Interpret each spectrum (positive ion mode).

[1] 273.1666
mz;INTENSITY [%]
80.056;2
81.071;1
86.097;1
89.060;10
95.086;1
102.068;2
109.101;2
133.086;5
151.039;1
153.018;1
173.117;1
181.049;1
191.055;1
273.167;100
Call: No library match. Formula: undetermined. Low-mass fragments fit 109.101 C8H13+, 95.086 C7H11+, 89.060 C4H9O2+. Retention 148 s.

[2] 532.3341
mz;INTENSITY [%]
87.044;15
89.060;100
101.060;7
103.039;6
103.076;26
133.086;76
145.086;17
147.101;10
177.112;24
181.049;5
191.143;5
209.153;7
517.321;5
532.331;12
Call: C23H50NO12+; most likely C23H46O12 as [M+NH4]+. No structure assigned. Retention 153 s.
Fragment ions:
  532.331 = C23H50NO12+ precursor
  209.153 = C13H21O2+
  191.143 = C13H19O+
  181.049 = C9H9O4+
  177.112 = C8H17O4+
  147.101 = C7H15O3+
  145.086 = C7H13O3+
  103.076 = C5H11O2+
  103.039 = C4H7O3+
  101.060 = C5H9O2+
  89.060 = C4H9O2+
  87.044 = C4H7O2+

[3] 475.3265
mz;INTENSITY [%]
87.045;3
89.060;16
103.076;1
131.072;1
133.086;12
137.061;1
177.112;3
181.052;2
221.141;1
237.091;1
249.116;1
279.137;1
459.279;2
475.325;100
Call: [M+Na]+ of C24H44N4O4; best candidate, uncertain: O=C1CCCCC(=O)NCCCCCCNC(=O)CCCCC(=O)NCCCCCCN1. Class: Lactams. Another ion of the same compound would help confirm this. Retention 149 s.
Fragment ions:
  475.325 = C24H44N4NaO4+ precursor
  237.091 = C16H13O2+
  181.052 = C12H7NO+•
  103.076 = C5H11O2+
  87.045 = C4H7O2+

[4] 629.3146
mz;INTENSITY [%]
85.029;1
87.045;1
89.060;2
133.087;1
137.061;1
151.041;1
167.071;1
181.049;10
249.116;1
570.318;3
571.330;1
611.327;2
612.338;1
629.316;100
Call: Likely HO-PEG13-OH, OCCOCCOCCOCCOCCOCCOCCOCCOCCOCCOCCOCCOCCO (C26H54O14, [M+K]+). Class: Organooxygen compounds. Another ion of the same compound would help confirm this. Retention 152 s.
Fragment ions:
  629.316 = C26H54KO14+ precursor
  571.330 = C26H51O13+
  181.049 = C9H9O4+
  137.061 = C8H9O2+
  89.060 = C4H9O2+

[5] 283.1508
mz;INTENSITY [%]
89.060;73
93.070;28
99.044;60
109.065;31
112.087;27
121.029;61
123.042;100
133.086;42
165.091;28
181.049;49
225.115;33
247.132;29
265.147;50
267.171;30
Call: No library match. Formula: undetermined. Low-mass fragments fit 99.044 C5H7O2+, 93.070 C7H9+, 89.060 C4H9O2+. Retention 149 s.

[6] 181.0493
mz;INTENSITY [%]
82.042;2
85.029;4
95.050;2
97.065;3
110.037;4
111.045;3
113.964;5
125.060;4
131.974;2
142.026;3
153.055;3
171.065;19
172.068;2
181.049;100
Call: [M+H-H2O]+ of C9H10O5; best candidate, uncertain: Syringic acid, COc1cc(C(=O)O)cc(OC)c1O. Retention 151 s.
Fragment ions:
  181.049 = C9H9O4+ precursor
  153.055 = C8H9O3+
  142.026 = C6H6O4+•
  125.060 = C7H9O2+
  111.045 = C6H7O2+
  110.037 = C6H6O2+•
  97.065 = C6H9O+
  95.050 = C6H7O+
  85.029 = C4H5O2+
Structure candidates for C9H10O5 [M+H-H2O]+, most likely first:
  0.56 Syringic acid, COc1cc(C(=O)O)cc(OC)c1O
  0.04 3-Hydroxy-4,5-dimethoxybenzoic acid, COc1cc(C(=O)O)cc(O)c1OC
  0.40 something else

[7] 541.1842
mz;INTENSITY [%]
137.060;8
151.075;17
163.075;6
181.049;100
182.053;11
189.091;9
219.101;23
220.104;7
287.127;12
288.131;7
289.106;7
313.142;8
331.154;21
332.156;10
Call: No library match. Tentative formulas, best first: C20H33N2O15+ 0.15. Retention 150 s.

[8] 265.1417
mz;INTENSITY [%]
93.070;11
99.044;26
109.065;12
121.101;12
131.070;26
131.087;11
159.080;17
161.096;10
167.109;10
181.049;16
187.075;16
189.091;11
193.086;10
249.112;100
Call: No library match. Tentative formulas, best first: C15H21O4+ 0.76. Under C15H21O4+: main product ions: 249.112 C14H17O4+, 193.086 C11H13O3+, 189.091 C12H13O2+, 187.075 C12H11O2+, 181.049 C9H9O4+, 161.096 C11H13O+, 159.080 C11H11O+, 131.070 C6H11O3+, 121.101 C9H13+, 109.065 C7H9O+, 99.044 C5H7O2+, 93.070 C7H9+. Retention 149 s.

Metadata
Source given for the study: environmental samples
Acquired on: Q Exactive
Sample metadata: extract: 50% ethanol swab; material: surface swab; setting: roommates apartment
Dataset: MS Human Habitat Group 4
